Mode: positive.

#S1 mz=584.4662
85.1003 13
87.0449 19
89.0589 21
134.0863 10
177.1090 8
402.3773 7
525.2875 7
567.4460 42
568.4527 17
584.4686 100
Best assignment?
Fragments with one fitting formula: 89.0589 C4H9O2+, 87.0449 C4H7O2+, 85.1003 C6H13+. Commonly read as 89.0589 (polyethylene glycol unit), though other structures fit. Observed at 6.8 min.

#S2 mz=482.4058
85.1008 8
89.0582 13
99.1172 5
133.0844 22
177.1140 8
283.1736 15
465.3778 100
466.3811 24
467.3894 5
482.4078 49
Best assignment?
Losses from the precursor: NH3 to 465.3778. Fragments with one fitting formula: 85.1008 C6H13+. Observed at 6.5 min.

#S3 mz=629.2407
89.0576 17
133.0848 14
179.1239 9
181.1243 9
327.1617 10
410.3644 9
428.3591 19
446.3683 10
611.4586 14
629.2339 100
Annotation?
Unassigned. Observed at 6.9 min.

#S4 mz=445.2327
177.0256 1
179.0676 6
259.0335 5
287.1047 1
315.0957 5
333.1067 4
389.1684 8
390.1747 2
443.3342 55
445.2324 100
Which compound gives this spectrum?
Best ion formula, uncertain: C20H39NaO7P+. Observed at 6.7 min.

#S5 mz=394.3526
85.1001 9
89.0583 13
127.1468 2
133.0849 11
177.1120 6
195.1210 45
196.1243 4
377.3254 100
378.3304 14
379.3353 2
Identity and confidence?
Likely formula C21H44O5 ([M+NH4]+, ion C21H48NO5+). Class: Organooxygen compounds. This scan alone may not settle the call. (p = 0.91). Observed at 6.6 min.
Peak assignments: 377.3254 C21H45O5+ (NH3 lost); 85.1001 C6H13+
Possible structures for C21H44O5 [M+NH4]+ (probability): 2-[2-[2-(2-tridecoxyethoxy)ethoxy]ethoxy]ethanol, CCCCCCCCCCCCCOCCOCCOCCOCCO (0.21); 2-[2-[2-[2-(11-methyldodecoxy)ethoxy]ethoxy]ethoxy]ethanol, CC(C)CCCCCCCCCCOCCOCCOCCOCCO (0.09); CCCCCCCCCC(C)CCOCCOCCOCCOCCO (in silico) (0.03); not listed (0.67)

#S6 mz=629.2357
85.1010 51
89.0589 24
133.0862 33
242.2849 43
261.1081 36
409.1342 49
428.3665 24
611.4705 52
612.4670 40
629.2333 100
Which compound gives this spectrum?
Fragments with one fitting formula: 133.0862 C6H13O3+, 89.0589 C4H9O2+, 85.1010 C6H13+. Commonly read as 133.0862 (polyethylene glycol unit), 89.0589 (polyethylene glycol unit), though other structures fit. Observed at 6.9 min.

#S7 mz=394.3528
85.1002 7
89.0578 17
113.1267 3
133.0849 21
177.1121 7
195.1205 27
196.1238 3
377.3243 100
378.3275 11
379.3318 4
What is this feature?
Likely formula C21H44O5 ([M+NH4]+, ion C21H48NO5+). Class: Organooxygen compounds. This scan alone may not settle the call. (p = 0.88). Observed at 6.6 min.
Peak assignments: 377.3243 C21H45O5+ (NH3 lost); 85.1002 C6H13+
Possible structures for C21H44O5 [M+NH4]+ (probability): 2-[2-[2-(2-tridecoxyethoxy)ethoxy]ethoxy]ethanol, CCCCCCCCCCCCCOCCOCCOCCOCCO (0.19); 2-[2-[2-[2-(11-methyldodecoxy)ethoxy]ethoxy]ethoxy]ethanol, CC(C)CCCCCCCCCCOCCOCCOCCOCCO (0.08); CCCCCCCCCC(C)CCOCCOCCOCCOCCO (in silico) (0.03); not listed (0.70)

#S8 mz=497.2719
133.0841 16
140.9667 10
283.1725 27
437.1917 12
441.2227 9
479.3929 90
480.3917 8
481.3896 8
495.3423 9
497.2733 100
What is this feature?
Unknown. Observed at 6.9 min.

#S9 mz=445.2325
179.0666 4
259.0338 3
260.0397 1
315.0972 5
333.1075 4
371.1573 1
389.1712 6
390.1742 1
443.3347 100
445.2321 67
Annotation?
Best ion formula, uncertain: C20H39NaO7P+. Much of the strong signal is not assigned to this ion. Observed at 6.7 min.

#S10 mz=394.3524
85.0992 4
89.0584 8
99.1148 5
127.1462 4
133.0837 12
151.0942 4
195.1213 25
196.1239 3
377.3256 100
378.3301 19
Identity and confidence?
Likely formula C21H44O5 ([M+NH4]+, ion C21H48NO5+). Class: Organooxygen compounds. This scan alone may not settle the call. (p = 0.89). Observed at 6.6 min.
Peak assignments: 377.3256 C21H45O5+ (NH3 lost); 195.1213 C8H19O5+
Possible structures for C21H44O5 [M+NH4]+ (probability): 2-[2-[2-(2-tridecoxyethoxy)ethoxy]ethoxy]ethanol, CCCCCCCCCCCCCOCCOCCOCCOCCO (0.19); 2-[2-[2-[2-(11-methyldodecoxy)ethoxy]ethoxy]ethoxy]ethanol, CC(C)CCCCCCCCCCOCCOCCOCCOCCO (0.08); CCCCCCCCCC(C)CCOCCOCCOCCOCCO (in silico) (0.03); not listed (0.70)

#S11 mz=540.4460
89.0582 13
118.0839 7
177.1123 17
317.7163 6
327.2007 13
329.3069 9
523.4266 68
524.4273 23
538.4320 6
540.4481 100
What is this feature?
Best ion formula, uncertain: C28H62NO8+. This scan alone may not settle the call. Observed at 6.8 min.

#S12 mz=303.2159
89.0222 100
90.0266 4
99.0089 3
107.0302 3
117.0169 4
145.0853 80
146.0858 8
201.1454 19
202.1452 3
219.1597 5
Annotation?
Candidate ion formulas, none certain: C16H31O5+ (score 0.46, explains 41%). Fragments with one fitting formula: 89.0222 C3H5O3+. Observed at 6.7 min.

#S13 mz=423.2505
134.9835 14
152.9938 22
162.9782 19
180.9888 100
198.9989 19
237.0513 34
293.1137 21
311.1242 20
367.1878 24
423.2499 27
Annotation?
Likely dibutyl 2-dibutoxyphosphorylbutanedioate, CCCCOC(=O)CC(C(=O)OCCCC)P(=O)(OCCCC)OCCCC (C20H39O7P, [M+H]+). (p = 0.76). Observed at 6.7 min.
Peak assignments: 423.2499 precursor; 367.1878 C16H32O7P+ (C4H8 lost); 311.1242 C12H24O7P+; 293.1137 C12H22O6P+; 237.0513 C8H14O6P+; 198.9989 C4H8O7P+; 180.9888 C4H6O6P+; 162.9782 C4H4O5P+; 152.9938 C3H6O5P+; 134.9835 C3H4O4P+
Possible structures for C20H39O7P [M+H]+ (probability): dibutyl 2-dibutoxyphosphorylbutanedioate, CCCCOC(=O)CC(C(=O)OCCCC)P(=O)(OCCCC)OCCCC (0.76); not listed (0.24)

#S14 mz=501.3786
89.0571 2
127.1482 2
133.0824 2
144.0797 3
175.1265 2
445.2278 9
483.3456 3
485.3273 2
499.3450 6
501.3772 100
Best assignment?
Fragments with one fitting formula: 144.0797 C10H10N+, 127.1482 C9H19+. Observed at 6.8 min.

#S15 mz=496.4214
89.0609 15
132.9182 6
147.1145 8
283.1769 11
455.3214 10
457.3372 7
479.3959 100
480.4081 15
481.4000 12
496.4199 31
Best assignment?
Best ion formula, uncertain: C26H58NO7+. (p = 0.58). Observed at 6.8 min.
Peak assignments: 496.4199 precursor; 479.3959 C26H55O7+ (NH3 lost)
Possible structures for C26H54O7 [M+NH4]+ (probability): 3,6,9,12,15,18-Hexaoxadotriacontan-1-ol, CCCCCCCCCCCCCCOCCOCCOCCOCCOCCOCCO (0.20); not listed (0.80)

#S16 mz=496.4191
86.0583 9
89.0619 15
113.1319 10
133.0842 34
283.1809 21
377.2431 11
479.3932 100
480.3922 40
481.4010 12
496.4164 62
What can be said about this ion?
Best ion formula, uncertain: C26H58NO7+. Observed at 6.8 min.

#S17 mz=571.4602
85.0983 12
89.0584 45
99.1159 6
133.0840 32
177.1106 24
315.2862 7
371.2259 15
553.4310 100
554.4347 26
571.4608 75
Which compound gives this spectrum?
Fragments with one fitting formula: 99.1159 C7H15+. Observed at 6.5 min.

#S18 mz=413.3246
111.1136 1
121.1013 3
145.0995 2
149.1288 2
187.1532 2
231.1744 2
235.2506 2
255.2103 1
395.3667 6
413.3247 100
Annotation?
Fragments with one fitting formula: 121.1013 C9H13+. Observed at 6.8 min.

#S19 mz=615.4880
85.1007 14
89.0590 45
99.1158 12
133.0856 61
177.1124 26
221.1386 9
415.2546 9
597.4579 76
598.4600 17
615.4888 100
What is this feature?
Fragments with one fitting formula: 99.1158 C7H15+, 89.0590 C4H9O2+, 85.1007 C6H13+. Commonly read as 89.0590 (polyethylene glycol unit), though other structures fit. Observed at 6.5 min.

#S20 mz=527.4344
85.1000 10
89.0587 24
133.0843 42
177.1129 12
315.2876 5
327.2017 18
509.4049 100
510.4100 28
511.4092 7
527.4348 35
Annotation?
Fragments with one fitting formula: 89.0587 C4H9O2+, 85.1000 C6H13+. Commonly read as 89.0587 (polyethylene glycol unit), though other structures fit. Observed at 6.6 min.

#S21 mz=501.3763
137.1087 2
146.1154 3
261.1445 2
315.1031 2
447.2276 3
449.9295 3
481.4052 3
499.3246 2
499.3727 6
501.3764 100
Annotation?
Best ion formula, uncertain: C26H54NaO7+. This ion alone may not settle the call. Observed at 6.8 min.

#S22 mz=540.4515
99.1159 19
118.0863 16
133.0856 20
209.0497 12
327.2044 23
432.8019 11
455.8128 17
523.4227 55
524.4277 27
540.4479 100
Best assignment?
Losses from the precursor: NH3 to 523.4227. Fragments with one fitting formula: 118.0863 C5H12NO2+, 99.1159 C7H15+. Observed at 6.7 min.

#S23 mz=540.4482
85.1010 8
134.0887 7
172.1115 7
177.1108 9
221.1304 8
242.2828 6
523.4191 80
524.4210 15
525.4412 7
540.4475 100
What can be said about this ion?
Best ion formula, uncertain: C28H62NO8+. This scan alone may not settle the call. (p = 0.72). Observed at 6.8 min.
Peak assignments: 540.4475 precursor; 523.4191 C28H59O8+ (NH3 lost); 242.2828 C16H36N+; 172.1115 C12H14N+; 85.1010 C6H13+
Possible structures for C28H58O8 [M+NH4]+ (probability): CCCCCCCCCCCCCCOCCOCCOCCOCCOCCOCCOCCO (0.24); not listed (0.76)

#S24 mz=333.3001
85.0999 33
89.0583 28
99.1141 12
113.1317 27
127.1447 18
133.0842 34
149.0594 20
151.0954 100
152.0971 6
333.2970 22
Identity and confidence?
The ion is C19H41O4+. This scan alone may not settle the call. Observed at 6.6 min.

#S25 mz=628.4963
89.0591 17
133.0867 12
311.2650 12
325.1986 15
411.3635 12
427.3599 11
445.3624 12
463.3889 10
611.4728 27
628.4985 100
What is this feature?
Fragments with one fitting formula: 133.0867 C6H13O3+, 89.0591 C4H9O2+. Commonly read as 133.0867 (polyethylene glycol unit), 89.0591 (polyethylene glycol unit), though other structures fit. Observed at 6.8 min.

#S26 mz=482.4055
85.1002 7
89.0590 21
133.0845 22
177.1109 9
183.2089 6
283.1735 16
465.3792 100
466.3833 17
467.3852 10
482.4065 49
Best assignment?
Likely formula C25H52O7 ([M+NH4]+, ion C25H56NO7+). Class: Organooxygen compounds. (p = 0.88). Observed at 6.5 min.
Peak assignments: 482.4065 precursor; 465.3792 C25H53O7+ (NH3 lost); 283.1735 C12H27O7+; 85.1002 C6H13+
Possible structures for C25H52O7 [M+NH4]+ (probability): CCCCCCCCCCCCCOCCOCCOCCOCCOCCOCCO (0.33); CC(C)CCCCCCCCCCOCCOCCOCCOCCOCCOCCO (0.15); not listed (0.52)

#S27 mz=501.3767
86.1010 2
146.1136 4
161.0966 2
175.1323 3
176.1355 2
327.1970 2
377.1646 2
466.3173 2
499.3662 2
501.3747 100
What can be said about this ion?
Best ion formula, uncertain: C26H54NaO7+. This ion alone may not settle the call. Observed at 6.8 min.

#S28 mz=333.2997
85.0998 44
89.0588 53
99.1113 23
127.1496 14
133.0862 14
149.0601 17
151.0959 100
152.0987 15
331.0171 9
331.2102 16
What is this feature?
[M+H]+ of C19H40O4; a weak lead is 2-[2-(2-tridecoxyethoxy)ethoxy]ethanol, CCCCCCCCCCCCCOCCOCCOCCO or something close to it. Class: Organooxygen compounds. This scan alone may not settle the call. (p = 0.52). Observed at 6.6 min.
Peak assignments: 151.0959 C6H15O4+
Possible structures for C19H40O4 [M+H]+ (probability): 2-[2-(2-tridecoxyethoxy)ethoxy]ethanol, CCCCCCCCCCCCCOCCOCCOCCO (0.52); 2-[2-[2-(11-methyldodecoxy)ethoxy]ethoxy]ethanol, CC(C)CCCCCCCCCCOCCOCCOCCO (0.03); not listed (0.45)

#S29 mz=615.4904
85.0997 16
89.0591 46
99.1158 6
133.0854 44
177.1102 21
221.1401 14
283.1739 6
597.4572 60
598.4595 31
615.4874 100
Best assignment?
Fragments with one fitting formula: 99.1158 C7H15+, 89.0591 C4H9O2+. Commonly read as 89.0591 (polyethylene glycol unit), though other structures fit. Observed at 6.5 min.

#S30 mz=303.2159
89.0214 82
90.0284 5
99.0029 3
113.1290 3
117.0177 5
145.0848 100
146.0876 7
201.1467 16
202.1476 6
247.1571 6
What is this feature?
Tentatively dibutyl 2-butoxybutanedioate, CCCCOC(=O)CC(OCCCC)C(=O)OCCCC (C16H30O5, [M+H]+). This scan alone may not settle the call. (p = 0.64). Observed at 6.7 min.
Peak assignments: 145.0848 C7H13O3+; 117.0177 C4H5O4+
Possible structures for C16H30O5 [M+H]+ (probability): dibutyl 2-butoxybutanedioate, CCCCOC(=O)CC(OCCCC)C(=O)OCCCC (0.64); not listed (0.36)

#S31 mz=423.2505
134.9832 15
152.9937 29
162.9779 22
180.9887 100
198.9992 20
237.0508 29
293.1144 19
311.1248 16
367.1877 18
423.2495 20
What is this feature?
Likely dibutyl 2-dibutoxyphosphorylbutanedioate, CCCCOC(=O)CC(C(=O)OCCCC)P(=O)(OCCCC)OCCCC (C20H39O7P, [M+H]+). (p = 0.76). Observed at 6.7 min.
Peak assignments: 423.2495 precursor; 367.1877 C16H32O7P+ (C4H8 lost); 311.1248 C12H24O7P+; 293.1144 C12H22O6P+; 237.0508 C8H14O6P+; 198.9992 C4H8O7P+; 180.9887 C4H6O6P+; 162.9779 C4H4O5P+; 152.9937 C3H6O5P+; 134.9832 C3H4O4P+
Possible structures for C20H39O7P [M+H]+ (probability): dibutyl 2-dibutoxyphosphorylbutanedioate, CCCCOC(=O)CC(C(=O)OCCCC)P(=O)(OCCCC)OCCCC (0.76); not listed (0.24)

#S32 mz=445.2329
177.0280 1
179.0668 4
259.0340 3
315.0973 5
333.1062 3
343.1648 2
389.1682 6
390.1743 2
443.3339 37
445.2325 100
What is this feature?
Best ion formula, uncertain: C20H39NaO7P+. Observed at 6.7 min.

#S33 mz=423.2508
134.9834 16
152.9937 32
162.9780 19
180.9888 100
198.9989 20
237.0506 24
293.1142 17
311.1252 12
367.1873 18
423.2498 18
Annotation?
Likely dibutyl 2-dibutoxyphosphorylbutanedioate, CCCCOC(=O)CC(C(=O)OCCCC)P(=O)(OCCCC)OCCCC (C20H39O7P, [M+H]+). (p = 0.76). Observed at 6.7 min.
Peak assignments: 423.2498 precursor; 367.1873 C16H32O7P+ (C4H8 lost); 311.1252 C12H24O7P+; 293.1142 C12H22O6P+; 237.0506 C8H14O6P+; 198.9989 C4H8O7P+; 180.9888 C4H6O6P+; 162.9780 C4H4O5P+; 152.9937 C3H6O5P+; 134.9834 C3H4O4P+
Possible structures for C20H39O7P [M+H]+ (probability): dibutyl 2-dibutoxyphosphorylbutanedioate, CCCCOC(=O)CC(C(=O)OCCCC)P(=O)(OCCCC)OCCCC (0.76); not listed (0.24)

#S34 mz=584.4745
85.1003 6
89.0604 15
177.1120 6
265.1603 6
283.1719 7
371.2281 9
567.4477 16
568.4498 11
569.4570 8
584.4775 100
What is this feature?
Losses from the precursor: NH3 to 567.4477. Fragments with one fitting formula: 89.0604 C4H9O2+, 85.1003 C6H13+. Commonly read as 89.0604 (polyethylene glycol unit), though other structures fit. Observed at 6.8 min.

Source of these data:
Sample origin: Homo sapiens
Mass spectrometer: maXis impact HD
Preparation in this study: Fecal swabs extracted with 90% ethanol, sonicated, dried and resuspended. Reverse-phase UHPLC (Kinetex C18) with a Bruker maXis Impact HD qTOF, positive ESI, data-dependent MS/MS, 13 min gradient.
Material: stool (fecal swab)
Method: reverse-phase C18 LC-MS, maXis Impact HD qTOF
Extract: 90% ethanol-water
Dataset: American Gut Phase 1 - Metabolomics
Keywords: human, stool, fecal, metabolome
